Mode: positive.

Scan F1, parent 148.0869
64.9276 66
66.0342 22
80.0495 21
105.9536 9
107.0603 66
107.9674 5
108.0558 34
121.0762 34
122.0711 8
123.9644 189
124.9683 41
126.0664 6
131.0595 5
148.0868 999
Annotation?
Best ion formula, uncertain: C8H10N3+. Observed at 9.2 min.

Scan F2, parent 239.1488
89.0598 999 C4H9O2+ loss of C6H14O4
133.0859 311 C6H13O3+ loss of C4H10O3
141.9419 64
148.9288 63
228.2466 71
Annotation?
[M+H]+ of C10H22O6; best candidate, uncertain: pentaethylene glycol, OCCOCCOCCOCCOCCO. (p = 0.60). Observed at 9.2 min.
Possible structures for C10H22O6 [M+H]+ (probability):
0.60 pentaethylene glycol, OCCOCCOCCOCCOCCO
0.40 none of these

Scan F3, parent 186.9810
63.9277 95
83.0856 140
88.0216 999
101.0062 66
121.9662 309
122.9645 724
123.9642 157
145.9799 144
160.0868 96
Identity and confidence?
Losses from the precursor: CH2O2 + H2O to 122.9645. Observed at 9.2 min.

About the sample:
Acquired on: Q Exactive
Material: six sulfonamide standard mix
Method: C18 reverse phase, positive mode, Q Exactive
Run type: standard
Dataset: ONR Primary - Stool
Accession: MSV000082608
